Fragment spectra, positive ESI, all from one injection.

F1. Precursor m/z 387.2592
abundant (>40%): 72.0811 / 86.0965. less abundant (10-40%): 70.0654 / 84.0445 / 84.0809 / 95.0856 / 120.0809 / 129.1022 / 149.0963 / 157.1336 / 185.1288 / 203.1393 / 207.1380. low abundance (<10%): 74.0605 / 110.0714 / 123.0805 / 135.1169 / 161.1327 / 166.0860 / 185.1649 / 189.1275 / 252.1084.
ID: C18H35N4O5+; most likely C18H34N4O5 as [M+H]+. No structure assigned. RT 2.5 min.
Structure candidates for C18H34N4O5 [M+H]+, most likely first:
CCC(C)C(N)C(=O)NC(C)C(=O)NC(C)C(=O)NC(C(=O)O)C(C)CC, p=0.09
CCC(C)C(NC(=O)C(NC(=O)C(C)NC(=O)C(C)N)C(C)CC)C(=O)O, p=0.06
CCC(C)C(NC(=O)C(C)NC(=O)C(C)NC(=O)C(N)CC(C)C)C(=O)O (in silico), p=0.03
something else, p=0.82
Assigned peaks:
m/z 70.0654 C4H8N+
m/z 72.0811 C4H10N+
m/z 74.0605 C3H8NO+
m/z 84.0445 C4H6NO+
m/z 84.0809 C5H10N+
m/z 86.0965 C5H12N+
m/z 95.0856 C7H11+
m/z 110.0714 C5H8N3+
m/z 120.0809 C8H10N+
m/z 123.0805 C8H11O+
m/z 129.1022 C6H13N2O+
m/z 135.1169 C10H15+
m/z 149.0963 C10H13O+
m/z 157.1336 C8H17N2O+
m/z 161.1327 C12H17+
m/z 166.0860 C9H12NO2+
m/z 185.1288 C9H17N2O2+
m/z 185.1649 C10H21N2O+
m/z 189.1275 C13H17O+
m/z 203.1393 C9H19N2O3+
m/z 207.1380 C13H19O2+

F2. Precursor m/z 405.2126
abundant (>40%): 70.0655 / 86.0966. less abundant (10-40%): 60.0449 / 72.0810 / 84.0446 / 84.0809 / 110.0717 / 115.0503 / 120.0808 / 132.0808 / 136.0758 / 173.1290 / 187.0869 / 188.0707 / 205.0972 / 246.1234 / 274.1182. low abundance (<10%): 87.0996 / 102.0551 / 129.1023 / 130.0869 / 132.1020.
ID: C20H29N4O5+; most likely C20H28N4O5 as [M+H]+. No structure assigned. RT 3.1 min.
Structure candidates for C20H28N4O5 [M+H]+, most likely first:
CCC(C)C(NC(=O)C(Cc1c[nH]c2ccccc12)NC(=O)C(N)CO)C(=O)O, p=0.22
CC(C)CC(NC(=O)C(Cc1c[nH]c2ccccc12)NC(=O)C(N)CO)C(=O)O, p=0.09
something else, p=0.69
Assigned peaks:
m/z 60.0449 C2H6NO+
m/z 70.0655 C4H8N+
m/z 72.0810 C4H10N+
m/z 84.0446 C4H6NO+
m/z 84.0809 C5H10N+
m/z 86.0966 C5H12N+
m/z 102.0551 C4H8NO2+
m/z 110.0717 C5H8N3+
m/z 115.0503 C4H7N2O2+
m/z 120.0808 C8H10N+
m/z 129.1023 C6H13N2O+
m/z 130.0869 C6H12NO2+
m/z 132.0808 C9H10N+
m/z 132.1020 C6H14NO2+
m/z 136.0758 C8H10NO+
m/z 173.1290 C8H17N2O2+
m/z 187.0869 C11H11N2O+
m/z 188.0707 C11H10NO2+
m/z 205.0972 C11H13N2O2+
m/z 246.1234 C13H16N3O2+
m/z 274.1182 C14H16N3O3+

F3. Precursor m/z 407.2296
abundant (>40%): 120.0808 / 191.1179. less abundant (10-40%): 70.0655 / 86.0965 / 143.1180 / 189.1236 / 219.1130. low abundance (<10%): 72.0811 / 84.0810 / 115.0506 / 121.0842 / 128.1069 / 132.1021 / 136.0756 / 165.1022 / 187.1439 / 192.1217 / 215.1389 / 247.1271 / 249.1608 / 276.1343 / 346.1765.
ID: C20H31N4O5+; most likely C20H30N4O5 as [M+H]+. No structure assigned. RT 3.0 min.
Structure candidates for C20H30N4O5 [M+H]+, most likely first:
CCC(C)C(NC(=O)CNC(=O)C(Cc1ccccc1)NC(=O)C(C)N)C(=O)O (in silico), p=0.10
CC(C)CC(NC(=O)CNC(=O)C(Cc1ccccc1)NC(=O)C(C)N)C(=O)O (in silico), p=0.03
something else, p=0.87
Assigned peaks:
m/z 70.0655 C4H8N+
m/z 72.0811 C4H10N+
m/z 86.0965 C5H12N+
m/z 120.0808 C8H10N+
m/z 128.1069 C7H14NO+
m/z 132.1021 C6H14NO2+
m/z 136.0756 C8H10NO+
m/z 143.1180 C7H15N2O+
m/z 189.1236 C8H17N2O3+
m/z 191.1179 C11H15N2O+
m/z 219.1130 C12H15N2O2+
m/z 276.1343 C14H18N3O3+
m/z 346.1765 C18H24N3O4+

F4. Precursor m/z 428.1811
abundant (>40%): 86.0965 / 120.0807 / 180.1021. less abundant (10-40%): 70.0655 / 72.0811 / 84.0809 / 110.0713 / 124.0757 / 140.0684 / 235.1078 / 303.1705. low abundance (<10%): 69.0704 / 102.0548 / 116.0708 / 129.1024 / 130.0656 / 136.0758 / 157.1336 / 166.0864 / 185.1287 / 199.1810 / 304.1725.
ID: Tentatively Phe-Asp-Phe, NC(Cc1ccccc1)C(=O)NC(CC(=O)O)C(=O)NC(Cc1ccccc1)C(=O)O or a related isomer (C22H25N3O6, [M+H]+). A better scan would help confirm this. RT 3.2 min.
Structure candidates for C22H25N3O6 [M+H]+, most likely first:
Phe-Asp-Phe, NC(Cc1ccccc1)C(=O)NC(CC(=O)O)C(=O)NC(Cc1ccccc1)C(=O)O, p=0.42
something else, p=0.58
Assigned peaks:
m/z 69.0704 C5H9+
m/z 70.0655 C4H8N+
m/z 72.0811 C4H10N+
m/z 84.0809 C5H10N+
m/z 86.0965 C5H12N+
m/z 110.0713 C5H8N3+
m/z 120.0807 C8H10N+
m/z 124.0757 C7H10NO+
m/z 136.0758 C8H10NO+
m/z 157.1336 C8H17N2O+
m/z 166.0864 C9H12NO2+
m/z 180.1021 C10H14NO2+
m/z 185.1287 C9H17N2O2+
m/z 235.1078 C12H15N2O3+
m/z 303.1705 C17H23N2O3+

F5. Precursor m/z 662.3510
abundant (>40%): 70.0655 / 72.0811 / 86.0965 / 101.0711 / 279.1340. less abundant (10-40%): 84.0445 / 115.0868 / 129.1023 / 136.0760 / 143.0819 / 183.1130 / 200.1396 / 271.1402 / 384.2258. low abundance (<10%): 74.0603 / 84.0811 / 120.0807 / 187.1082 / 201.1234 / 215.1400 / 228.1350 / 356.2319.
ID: C31H48N7O9+; most likely C31H47N7O9 as [M+H]+. No structure assigned. RT 2.7 min.
Structure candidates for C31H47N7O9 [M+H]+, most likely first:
CC(C)C(NC(=O)C(N)CCC(N)=O)C(=O)NCC(=O)NC(C(=O)N1CCCC1C(=O)NC(Cc1ccc(O)cc1)C(=O)O)C(C)C (in silico), p=0.19
something else, p=0.81
Assigned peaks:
m/z 70.0655 C4H8N+
m/z 72.0811 C4H10N+
m/z 74.0603 C3H8NO+
m/z 84.0445 C4H6NO+
m/z 84.0811 C5H10N+
m/z 86.0965 C5H12N+
m/z 101.0711 C4H9N2O+
m/z 115.0868 C5H11N2O+
m/z 120.0807 C8H10N+
m/z 129.1023 C6H13N2O+
m/z 136.0760 C8H10NO+
m/z 143.0819 C6H11N2O2+
m/z 183.1130 C9H15N2O2+
m/z 187.1082 C8H15N2O3+
m/z 200.1396 C9H18N3O2+
m/z 201.1234 C9H17N2O3+
m/z 215.1400 C10H19N2O3+
m/z 228.1350 C10H18N3O3+

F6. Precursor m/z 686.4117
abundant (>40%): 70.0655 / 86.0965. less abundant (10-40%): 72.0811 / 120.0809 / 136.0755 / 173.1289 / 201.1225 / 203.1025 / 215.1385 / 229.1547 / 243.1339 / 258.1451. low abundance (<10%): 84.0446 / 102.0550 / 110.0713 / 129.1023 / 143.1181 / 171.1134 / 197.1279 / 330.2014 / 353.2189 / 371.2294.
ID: Fragments with one fitting formula: 129.1023 C6H13N2O+, 120.0809 C8H10N+, 110.0713 C5H8N3+, 86.0965 C5H12N+, 84.0446 C4H6NO+, 72.0811 C4H10N+, 70.0655 C4H8N+. Possible markers: 86.0965 (leucine or isoleucine immonium), 70.0655 (proline immonium). No confident formula. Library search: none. RT 3.3 min.

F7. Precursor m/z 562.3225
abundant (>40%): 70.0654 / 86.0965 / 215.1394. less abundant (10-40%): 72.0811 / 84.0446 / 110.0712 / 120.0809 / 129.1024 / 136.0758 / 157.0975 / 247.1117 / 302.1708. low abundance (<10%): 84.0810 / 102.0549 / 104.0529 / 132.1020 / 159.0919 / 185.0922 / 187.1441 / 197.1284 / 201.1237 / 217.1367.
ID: Fragments with one fitting formula: 159.0919 C10H11N2+, 157.0975 C7H13N2O2+, 136.0758 C8H10NO+, 132.1020 C6H14NO2+, 129.1024 C6H13N2O+, 120.0809 C8H10N+, 110.0712 C5H8N3+, 102.0549 C4H8NO2+, 86.0965 C5H12N+, 84.0810 C5H10N+, 84.0446 C4H6NO+, 72.0811 C4H10N+, 70.0654 C4H8N+. Possible markers: 120.0809 (phenylalanine immonium), 86.0965 (leucine or isoleucine immonium), 70.0654 (proline immonium). Candidate ion formulas, none certain: C28H44N5O7+ (score 0.17, explains 93%). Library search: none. RT 3.1 min.

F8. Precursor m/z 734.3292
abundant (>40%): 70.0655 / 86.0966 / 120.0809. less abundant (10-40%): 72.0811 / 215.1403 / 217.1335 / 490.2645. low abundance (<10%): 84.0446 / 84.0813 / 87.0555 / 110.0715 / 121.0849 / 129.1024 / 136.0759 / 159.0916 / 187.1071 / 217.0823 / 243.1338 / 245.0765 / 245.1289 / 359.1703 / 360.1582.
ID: Fragments with one fitting formula: 159.0916 C10H11N2+, 136.0759 C8H10NO+, 129.1024 C6H13N2O+, 120.0809 C8H10N+, 87.0555 C3H7N2O+, 86.0966 C5H12N+, 84.0813 C5H10N+, 84.0446 C4H6NO+, 72.0811 C4H10N+, 70.0655 C4H8N+. Possible markers: 120.0809 (phenylalanine immonium), 86.0966 (leucine or isoleucine immonium), 70.0655 (proline immonium). No confident formula. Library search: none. RT 3.3 min.

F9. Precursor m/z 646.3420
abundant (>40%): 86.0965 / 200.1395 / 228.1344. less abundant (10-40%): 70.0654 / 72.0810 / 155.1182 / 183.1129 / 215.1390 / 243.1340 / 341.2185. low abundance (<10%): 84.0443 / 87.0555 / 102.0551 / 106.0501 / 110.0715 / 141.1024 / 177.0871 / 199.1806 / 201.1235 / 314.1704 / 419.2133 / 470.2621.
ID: C27H48N7O11+; most likely C27H47N7O11 as [M+H]+. No structure assigned. RT 2.6 min.
Assigned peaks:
m/z 70.0654 C4H8N+
m/z 72.0810 C4H10N+
m/z 86.0965 C5H12N+
m/z 87.0555 C3H7N2O+
m/z 102.0551 C4H8NO2+
m/z 106.0501 C3H8NO3+
m/z 141.1024 C7H13N2O+
m/z 155.1182 C8H15N2O+
m/z 177.0871 C6H13N2O4+
m/z 183.1129 C9H15N2O2+
m/z 200.1395 C9H18N3O2+
m/z 201.1235 C9H17N2O3+
m/z 215.1390 C10H19N2O3+
m/z 228.1344 C10H18N3O3+
m/z 243.1340 C11H19N2O4+
m/z 314.1704 C14H24N3O5+

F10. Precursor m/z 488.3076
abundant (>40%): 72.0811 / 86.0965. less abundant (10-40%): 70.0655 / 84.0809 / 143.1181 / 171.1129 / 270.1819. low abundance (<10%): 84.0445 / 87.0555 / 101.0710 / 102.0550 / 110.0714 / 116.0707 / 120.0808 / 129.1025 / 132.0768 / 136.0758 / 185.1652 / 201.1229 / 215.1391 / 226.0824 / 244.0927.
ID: C22H42N5O7+; most likely C22H41N5O7 as [M+H]+. No structure assigned. Class: Carboxylic acids and derivatives. A better scan would help confirm this. RT 2.7 min.
Assigned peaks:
m/z 70.0655 C4H8N+
m/z 72.0811 C4H10N+
m/z 84.0445 C4H6NO+
m/z 84.0809 C5H10N+
m/z 86.0965 C5H12N+
m/z 87.0555 C3H7N2O+
m/z 101.0710 C4H9N2O+
m/z 102.0550 C4H8NO2+
m/z 110.0714 C5H8N3+
m/z 116.0707 C5H10NO2+
m/z 120.0808 C8H10N+
m/z 129.1025 C6H13N2O+
m/z 132.0768 C4H10N3O2+
m/z 136.0758 C8H10NO+
m/z 143.1181 C7H15N2O+
m/z 171.1129 C8H15N2O2+
m/z 185.1652 C10H21N2O+
m/z 201.1229 C9H17N2O3+
m/z 215.1391 C10H19N2O3+
m/z 226.0824 C9H12N3O4+
m/z 244.0927 C9H14N3O5+
m/z 270.1819 C13H24N3O3+

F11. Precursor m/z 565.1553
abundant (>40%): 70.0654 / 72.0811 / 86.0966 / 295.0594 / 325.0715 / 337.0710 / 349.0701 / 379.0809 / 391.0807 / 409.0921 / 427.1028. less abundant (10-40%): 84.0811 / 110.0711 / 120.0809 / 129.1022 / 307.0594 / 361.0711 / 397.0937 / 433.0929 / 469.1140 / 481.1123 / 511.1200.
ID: Fragments with one fitting formula: 129.1022 C6H13N2O+, 120.0809 C8H10N+, 110.0711 C5H8N3+, 86.0966 C5H12N+, 84.0811 C5H10N+, 72.0811 C4H10N+, 70.0654 C4H8N+. Possible markers: 120.0809 (phenylalanine immonium), 110.0711 (histidine immonium), 86.0966 (leucine or isoleucine immonium). No confident formula. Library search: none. RT 2.6 min.

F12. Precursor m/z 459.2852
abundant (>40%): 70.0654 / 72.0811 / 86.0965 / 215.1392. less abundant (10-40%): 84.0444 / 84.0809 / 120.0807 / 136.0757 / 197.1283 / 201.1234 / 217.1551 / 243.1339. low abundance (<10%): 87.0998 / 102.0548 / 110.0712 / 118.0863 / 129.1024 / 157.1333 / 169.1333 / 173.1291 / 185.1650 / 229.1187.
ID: Candidate ion formulas, none certain: C26H39N2O5+ (score 0.52, explains 93%). Assuming C26H39N2O5+: fragment formulas: 243.1339 C11H19N2O4+, 229.1187 C10H17N2O4+, 217.1551 C10H21N2O3+, 215.1392 C10H19N2O3+, 201.1234 C9H17N2O3+, 197.1283 C10H17N2O2+, 185.1650 C10H21N2O+, 173.1291 C8H17N2O2+, 169.1333 C9H17N2O+, 157.1333 C8H17N2O+, 136.0757 C8H10NO+, 129.1024 C6H13N2O+, 120.0807 C8H10N+, 118.0863 C5H12NO2+, 102.0548 C4H8NO2+, 86.0965 C5H12N+, 84.0809 C5H10N+, 84.0444 C4H6NO+, 72.0811 C4H10N+, 70.0654 C4H8N+. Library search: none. RT 2.8 min.

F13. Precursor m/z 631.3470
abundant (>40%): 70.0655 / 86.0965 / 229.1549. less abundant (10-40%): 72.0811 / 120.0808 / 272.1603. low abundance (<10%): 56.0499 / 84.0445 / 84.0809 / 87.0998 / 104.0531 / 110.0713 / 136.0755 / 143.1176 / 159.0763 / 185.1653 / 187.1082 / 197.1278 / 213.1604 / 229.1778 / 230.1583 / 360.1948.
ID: Fragments with one fitting formula: 159.0763 C6H11N2O3+, 120.0808 C8H10N+, 110.0713 C5H8N3+, 86.0965 C5H12N+, 72.0811 C4H10N+, 70.0655 C4H8N+. Possible markers: 86.0965 (leucine or isoleucine immonium), 70.0655 (proline immonium). No confident formula. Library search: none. RT 3.4 min.

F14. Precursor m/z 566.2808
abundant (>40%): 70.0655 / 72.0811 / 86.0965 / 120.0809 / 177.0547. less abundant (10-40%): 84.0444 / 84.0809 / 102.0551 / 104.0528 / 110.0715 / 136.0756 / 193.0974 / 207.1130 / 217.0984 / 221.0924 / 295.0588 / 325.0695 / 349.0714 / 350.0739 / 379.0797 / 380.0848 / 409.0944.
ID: Fragments with one fitting formula: 120.0809 C8H10N+, 102.0551 C4H8NO2+, 86.0965 C5H12N+, 84.0809 C5H10N+, 84.0444 C4H6NO+, 72.0811 C4H10N+, 70.0655 C4H8N+. Possible markers: 120.0809 (phenylalanine immonium), 86.0965 (leucine or isoleucine immonium), 84.0809 (lysine or pipecolate immonium). No confident formula. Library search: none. RT 2.6 min.

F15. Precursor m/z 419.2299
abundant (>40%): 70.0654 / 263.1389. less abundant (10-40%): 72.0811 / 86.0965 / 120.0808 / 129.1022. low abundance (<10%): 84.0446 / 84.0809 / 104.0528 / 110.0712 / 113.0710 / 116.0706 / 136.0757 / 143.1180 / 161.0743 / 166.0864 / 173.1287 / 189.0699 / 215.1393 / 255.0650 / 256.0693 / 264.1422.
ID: Ion formula probably C21H31N4O5+. RT 2.9 min.
Structure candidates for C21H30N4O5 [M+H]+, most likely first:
CC(C)C(NC(=O)CN)C(=O)N1CCCC1C(=O)NC(Cc1ccccc1)C(=O)O (in silico), p=0.20
something else, p=0.80
Assigned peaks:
m/z 70.0654 C4H8N+
m/z 72.0811 C4H10N+
m/z 84.0809 C5H10N+
m/z 86.0965 C5H12N+
m/z 120.0808 C8H10N+
m/z 129.1022 C6H13N2O+
m/z 215.1393 C10H19N2O3+
m/z 263.1389 C14H19N2O3+

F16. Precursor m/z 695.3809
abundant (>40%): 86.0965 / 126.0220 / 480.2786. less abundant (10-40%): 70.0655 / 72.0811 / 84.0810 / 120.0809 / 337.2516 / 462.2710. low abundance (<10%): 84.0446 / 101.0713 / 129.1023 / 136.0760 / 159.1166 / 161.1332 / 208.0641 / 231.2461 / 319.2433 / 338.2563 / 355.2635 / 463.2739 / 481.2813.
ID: Fragments with one fitting formula: 159.1166 C12H15+, 136.0760 C8H10NO+, 129.1023 C6H13N2O+, 120.0809 C8H10N+, 86.0965 C5H12N+, 84.0810 C5H10N+, 72.0811 C4H10N+, 70.0655 C4H8N+. Possible markers: 86.0965 (leucine or isoleucine immonium), 70.0655 (proline immonium). No confident formula. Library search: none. RT 3.5 min.

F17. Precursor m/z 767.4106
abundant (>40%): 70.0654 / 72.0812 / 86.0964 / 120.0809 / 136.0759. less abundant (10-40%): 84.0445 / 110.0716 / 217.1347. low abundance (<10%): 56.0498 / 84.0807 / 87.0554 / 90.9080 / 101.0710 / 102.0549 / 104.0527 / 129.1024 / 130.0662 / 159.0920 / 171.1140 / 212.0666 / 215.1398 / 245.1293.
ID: Fragments with one fitting formula: 159.0920 C10H11N2+, 136.0759 C8H10NO+, 129.1024 C6H13N2O+, 120.0809 C8H10N+, 102.0549 C4H8NO2+, 101.0710 C4H9N2O+, 87.0554 C3H7N2O+, 86.0964 C5H12N+, 84.0807 C5H10N+, 84.0445 C4H6NO+, 72.0812 C4H10N+, 70.0654 C4H8N+, 56.0498 C3H6N+. Possible markers: 136.0759 (tyrosine immonium), 120.0809 (phenylalanine immonium), 86.0964 (leucine or isoleucine immonium). No confident formula. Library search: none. RT 3.5 min.

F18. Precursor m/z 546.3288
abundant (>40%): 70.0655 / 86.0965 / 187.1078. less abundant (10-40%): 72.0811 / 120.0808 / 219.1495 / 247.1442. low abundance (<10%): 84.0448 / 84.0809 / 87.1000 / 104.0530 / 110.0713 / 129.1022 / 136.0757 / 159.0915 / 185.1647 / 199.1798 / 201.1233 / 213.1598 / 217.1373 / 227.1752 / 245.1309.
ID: Fragments with one fitting formula: 120.0808 C8H10N+, 110.0713 C5H8N3+, 86.0965 C5H12N+, 84.0809 C5H10N+, 84.0448 C4H6NO+, 72.0811 C4H10N+, 70.0655 C4H8N+. Possible markers: 120.0808 (phenylalanine immonium), 86.0965 (leucine or isoleucine immonium), 70.0655 (proline immonium). Candidate ion formulas, none certain: C28H44N5O6+ (score 0.16, explains 91%). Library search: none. RT 3.2 min.

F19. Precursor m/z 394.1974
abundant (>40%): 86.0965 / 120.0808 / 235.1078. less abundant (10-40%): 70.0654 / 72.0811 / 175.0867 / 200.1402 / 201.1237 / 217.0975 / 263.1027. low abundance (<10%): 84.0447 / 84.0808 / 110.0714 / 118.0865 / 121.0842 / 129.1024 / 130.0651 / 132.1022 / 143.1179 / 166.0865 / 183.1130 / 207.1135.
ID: C19H28N3O6+; most likely C19H27N3O6 as [M+H]+. No structure assigned. RT 3.0 min.
Structure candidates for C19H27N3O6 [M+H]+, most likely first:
Asp-Phe-Ile, CCC(C)C(NC(=O)C(Cc1ccccc1)NC(=O)C(N)CC(=O)O)C(=O)O, p=0.17
Asp-Ile-Phe, CCC(C)C(NC(=O)C(N)CC(=O)O)C(=O)NC(Cc1ccccc1)C(=O)O, p=0.04
something else, p=0.79
Assigned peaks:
m/z 70.0654 C4H8N+
m/z 72.0811 C4H10N+
m/z 84.0447 C4H6NO+
m/z 84.0808 C5H10N+
m/z 86.0965 C5H12N+
m/z 110.0714 C5H8N3+
m/z 118.0865 C5H12NO2+
m/z 120.0808 C8H10N+
m/z 129.1024 C6H13N2O+
m/z 130.0651 C9H8N+
m/z 132.1022 C6H14NO2+
m/z 143.1179 C7H15N2O+
m/z 166.0865 C9H12NO2+
m/z 175.0867 C10H11N2O+
m/z 183.1130 C9H15N2O2+
m/z 200.1402 C9H18N3O2+
m/z 201.1237 C9H17N2O3+
m/z 207.1135 C11H15N2O2+
m/z 217.0975 C12H13N2O2+
m/z 235.1078 C12H15N2O3+
m/z 263.1027 C13H15N2O4+

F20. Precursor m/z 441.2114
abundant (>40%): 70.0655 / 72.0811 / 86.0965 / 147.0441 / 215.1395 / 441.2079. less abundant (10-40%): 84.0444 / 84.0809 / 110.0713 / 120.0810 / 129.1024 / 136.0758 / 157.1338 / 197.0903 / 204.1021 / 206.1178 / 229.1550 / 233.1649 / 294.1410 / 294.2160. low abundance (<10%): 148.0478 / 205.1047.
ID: Tentatively Phe-Gln-Phe, NC(=O)CCC(NC(=O)C(N)Cc1ccccc1)C(=O)NC(Cc1ccccc1)C(=O)O or a related isomer (C23H28N4O5, [M+H]+). A better scan would help confirm this. RT 2.9 min.
Structure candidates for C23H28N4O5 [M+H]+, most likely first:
Phe-Gln-Phe, NC(=O)CCC(NC(=O)C(N)Cc1ccccc1)C(=O)NC(Cc1ccccc1)C(=O)O, p=0.63
something else, p=0.37
Assigned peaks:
m/z 70.0655 C4H8N+
m/z 72.0811 C4H10N+
m/z 84.0444 C4H6NO+
m/z 84.0809 C5H10N+
m/z 86.0965 C5H12N+
m/z 110.0713 C5H8N3+
m/z 120.0810 C8H10N+
m/z 129.1024 C6H13N2O+
m/z 136.0758 C8H10NO+
m/z 147.0441 C9H7O2+
m/z 157.1338 C8H17N2O+
m/z 204.1021 C12H14NO2+
m/z 206.1178 C12H16NO2+
m/z 215.1395 C10H19N2O3+
m/z 229.1550 C11H21N2O3+
m/z 233.1649 C14H21N2O+

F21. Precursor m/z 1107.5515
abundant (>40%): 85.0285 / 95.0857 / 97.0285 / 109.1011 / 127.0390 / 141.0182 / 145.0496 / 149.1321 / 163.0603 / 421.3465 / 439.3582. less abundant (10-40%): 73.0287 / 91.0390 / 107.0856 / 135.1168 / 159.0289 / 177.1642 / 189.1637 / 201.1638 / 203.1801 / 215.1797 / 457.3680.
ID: Fragments with one fitting formula: 149.1321 C11H17+, 135.1168 C10H15+, 127.0390 C6H7O3+, 109.1011 C8H13+, 107.0856 C8H11+, 97.0285 C5H5O2+, 95.0857 C7H11+, 91.0390 C3H7O3+, 85.0285 C4H5O2+, 73.0287 C3H5O2+. No confident formula. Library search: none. RT 3.6 min.

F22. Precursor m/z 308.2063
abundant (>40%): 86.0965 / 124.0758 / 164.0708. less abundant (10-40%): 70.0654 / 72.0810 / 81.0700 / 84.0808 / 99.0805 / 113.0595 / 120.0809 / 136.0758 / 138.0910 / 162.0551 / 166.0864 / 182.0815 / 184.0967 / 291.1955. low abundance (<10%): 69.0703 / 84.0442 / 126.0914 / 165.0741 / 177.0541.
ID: The ion is C14H30NO6+. A better scan would help confirm this. RT 3.1 min.
Assigned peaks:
m/z 69.0703 C5H9+
m/z 81.0700 C6H9+
m/z 99.0805 C6H11O+
m/z 113.0595 C6H9O2+
m/z 164.0708 C9H10NO2+
m/z 166.0864 C9H12NO2+
